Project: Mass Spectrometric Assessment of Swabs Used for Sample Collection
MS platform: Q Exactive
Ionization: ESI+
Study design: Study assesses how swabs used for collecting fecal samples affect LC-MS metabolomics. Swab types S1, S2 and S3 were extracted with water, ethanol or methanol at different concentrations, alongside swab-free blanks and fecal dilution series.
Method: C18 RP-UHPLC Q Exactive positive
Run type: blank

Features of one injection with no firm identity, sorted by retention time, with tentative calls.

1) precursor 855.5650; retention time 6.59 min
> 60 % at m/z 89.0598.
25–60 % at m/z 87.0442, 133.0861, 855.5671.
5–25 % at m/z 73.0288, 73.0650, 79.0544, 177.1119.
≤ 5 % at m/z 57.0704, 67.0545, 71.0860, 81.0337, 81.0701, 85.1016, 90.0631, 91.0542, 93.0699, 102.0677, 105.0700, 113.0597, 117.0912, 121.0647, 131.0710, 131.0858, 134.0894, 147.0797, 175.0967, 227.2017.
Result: Tentatively CCCCCCCCCCCOCCOCCOCCOCCOCCOCCOCCOCCOCCOCCOCCOCCOCCOCCOCCO or a related isomer (C41H84O16, [M+Na]+). Class: Organooxygen compounds. This ion alone may not settle the call.
Fragment ions: m/z 73.0288 C3H5O2+; m/z 73.0650 C4H9O+; m/z 79.0544 C6H7+; m/z 87.0442 C4H7O2+; m/z 89.0598 C4H9O2+; m/z 855.5671 C41H84NaO16+ (precursor)

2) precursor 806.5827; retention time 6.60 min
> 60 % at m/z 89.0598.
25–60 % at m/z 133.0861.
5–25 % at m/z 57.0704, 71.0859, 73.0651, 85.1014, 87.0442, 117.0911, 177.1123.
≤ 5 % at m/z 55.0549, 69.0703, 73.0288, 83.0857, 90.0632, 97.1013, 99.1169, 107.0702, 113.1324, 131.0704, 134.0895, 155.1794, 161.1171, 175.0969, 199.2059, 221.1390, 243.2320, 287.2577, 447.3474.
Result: Tentatively CCCCCCCCCCCOCCOCCOCCOCCOCCOCCOCCOCCOCCOCCOCCOCCOCCOCCO or a related isomer (C39H80O15, [M+NH4]+). Class: Organooxygen compounds.
Fragment ions: m/z 57.0704 C4H9+; m/z 71.0859 C5H11+; m/z 73.0651 C4H9O+; m/z 85.1014 C6H13+; m/z 87.0442 C4H7O2+; m/z 89.0598 C4H9O2+; m/z 117.0911 C6H13O2+
Candidates for C39H80O15 [M+NH4]+, with the chance of each: CCCCCCCCCCCOCCOCCOCCOCCOCCOCCOCCOCCOCCOCCOCCOCCOCCOCCO 38%; none of these 62%

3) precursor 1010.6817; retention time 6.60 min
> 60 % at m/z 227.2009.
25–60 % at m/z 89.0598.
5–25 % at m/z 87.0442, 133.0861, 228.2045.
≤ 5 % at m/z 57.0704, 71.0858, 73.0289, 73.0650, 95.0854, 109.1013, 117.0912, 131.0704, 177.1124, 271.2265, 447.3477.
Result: Ion C48H100NO20+, likely [M+NH4]+ of C48H96O20; structure open.
Fragment ions: m/z 87.0442 C4H7O2+; m/z 89.0598 C4H9O2+; m/z 227.2009 C14H27O2+
Candidates for C48H96O20 [M+NH4]+, with the chance of each: CCCCCCCCCCCC(=O)OCCOCCOCCOCCOCCOCCOCCOCCOCCOCCOCCOCCOCCOCCOCCOCCOCCOCCO (in silico) 19%; none of these 81%

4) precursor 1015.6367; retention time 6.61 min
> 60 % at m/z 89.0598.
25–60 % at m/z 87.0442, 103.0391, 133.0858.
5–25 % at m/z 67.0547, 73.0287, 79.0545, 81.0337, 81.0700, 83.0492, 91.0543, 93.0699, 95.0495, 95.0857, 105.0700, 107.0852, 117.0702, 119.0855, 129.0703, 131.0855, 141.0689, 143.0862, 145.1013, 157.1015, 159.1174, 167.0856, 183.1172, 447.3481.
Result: Ion C48H96NaO20+, likely [M+Na]+ of C48H96O20; structure open. This ion alone may not settle the call.
Fragment ions: m/z 67.0547 C5H7+; m/z 73.0287 C3H5O2+; m/z 79.0545 C6H7+; m/z 81.0337 C5H5O+; m/z 81.0700 C6H9+; m/z 83.0492 C5H7O+; m/z 87.0442 C4H7O2+; m/z 89.0598 C4H9O2+; m/z 91.0543 C7H7+; m/z 93.0699 C7H9+; m/z 95.0495 C6H7O+; m/z 95.0857 C7H11+; m/z 103.0391 C4H7O3+; m/z 105.0700 C8H9+; m/z 107.0852 C8H11+; m/z 117.0702 C9H9+; m/z 119.0855 C9H11+; m/z 129.0703 C10H9+; m/z 131.0855 C10H11+; m/z 143.0862 C11H11+; m/z 145.1013 C11H13+; m/z 157.1015 C12H13+; m/z 159.1174 C12H15+; m/z 167.0856 C13H11+; m/z 183.1172 C14H15+; m/z 447.3481 C28H47O4+

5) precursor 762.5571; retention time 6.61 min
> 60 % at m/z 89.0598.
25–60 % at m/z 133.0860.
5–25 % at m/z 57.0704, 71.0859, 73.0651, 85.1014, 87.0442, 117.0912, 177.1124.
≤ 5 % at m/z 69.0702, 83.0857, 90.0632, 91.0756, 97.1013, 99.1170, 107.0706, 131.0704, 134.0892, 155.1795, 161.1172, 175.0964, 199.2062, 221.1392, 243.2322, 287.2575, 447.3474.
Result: Ion C37H80NO14+, likely [M+NH4]+ of C37H76O14; structure open. Class: Organooxygen compounds.
Fragment ions: m/z 57.0704 C4H9+; m/z 71.0859 C5H11+; m/z 73.0651 C4H9O+; m/z 85.1014 C6H13+; m/z 87.0442 C4H7O2+; m/z 89.0598 C4H9O2+; m/z 99.1170 C7H15+; m/z 117.0912 C6H13O2+
Candidates for C37H76O14 [M+NH4]+, with the chance of each: CCCCCCCCCCCOCCOCCOCCOCCOCCOCCOCCOCCOCCOCCOCCOCCOCCO 46%; none of these 54%

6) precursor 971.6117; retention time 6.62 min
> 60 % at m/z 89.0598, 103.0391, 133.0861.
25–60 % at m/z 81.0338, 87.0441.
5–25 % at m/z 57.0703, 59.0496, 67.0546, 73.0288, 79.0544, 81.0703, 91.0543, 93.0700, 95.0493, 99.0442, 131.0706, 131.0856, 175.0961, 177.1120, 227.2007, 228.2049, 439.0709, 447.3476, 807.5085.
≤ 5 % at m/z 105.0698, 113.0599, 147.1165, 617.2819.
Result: Ion C46H92NaO19+, likely [M+Na]+ of C46H92O19; structure open. This ion alone may not settle the call.
Fragment ions: m/z 57.0703 C4H9+; m/z 59.0496 C3H7O+; m/z 67.0546 C5H7+; m/z 73.0288 C3H5O2+; m/z 79.0544 C6H7+; m/z 81.0338 C5H5O+; m/z 81.0703 C6H9+; m/z 87.0441 C4H7O2+; m/z 89.0598 C4H9O2+; m/z 91.0543 C7H7+; m/z 93.0700 C7H9+; m/z 95.0493 C6H7O+; m/z 99.0442 C5H7O2+; m/z 103.0391 C4H7O3+; m/z 105.0698 C8H9+; m/z 113.0599 C6H9O2+; m/z 131.0706 C6H11O3+; m/z 131.0856 C10H11+; m/z 147.1165 C11H15+; m/z 175.0961 C8H15O4+; m/z 227.2007 C14H27O2+; m/z 447.3476 C28H47O4+; m/z 807.5085 C39H76NaO15+

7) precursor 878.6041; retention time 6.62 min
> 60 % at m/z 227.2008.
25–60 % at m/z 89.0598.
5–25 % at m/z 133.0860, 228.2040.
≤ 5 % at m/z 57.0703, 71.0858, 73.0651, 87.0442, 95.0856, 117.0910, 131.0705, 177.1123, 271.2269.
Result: [M+NH4]+ of C42H84O17; probably CCCCCCCCCCCC(=O)OCCOCCOCCOCCOCCOCCOCCOCCOCCOCCOCCOCCOCCOCCOCCO or a near isomer. Class: Fatty Acyls.
Fragment ions: m/z 89.0598 C4H9O2+; m/z 227.2008 C14H27O2+
Candidates for C42H84O17 [M+NH4]+, with the chance of each: CCCCCCCCCCCC(=O)OCCOCCOCCOCCOCCOCCOCCOCCOCCOCCOCCOCCOCCOCCOCCO 75%; none of these 25%

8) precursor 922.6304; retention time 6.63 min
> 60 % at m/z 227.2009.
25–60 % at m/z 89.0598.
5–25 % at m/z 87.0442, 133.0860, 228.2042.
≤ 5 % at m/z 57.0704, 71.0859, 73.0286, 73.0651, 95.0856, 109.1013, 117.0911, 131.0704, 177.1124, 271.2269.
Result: Tentatively CCCCCCCCCCCC(=O)OCCOCCOCCOCCOCCOCCOCCOCCOCCOCCOCCOCCOCCOCCOCCOCCO or a related isomer (C44H88O18, [M+NH4]+). Class: Fatty Acyls.
Fragment ions: m/z 87.0442 C4H7O2+; m/z 89.0598 C4H9O2+; m/z 227.2009 C14H27O2+
Candidates for C44H88O18 [M+NH4]+, with the chance of each: CCCCCCCCCCCC(=O)OCCOCCOCCOCCOCCOCCOCCOCCOCCOCCOCCOCCOCCOCCOCCOCCO 53%; none of these 47%
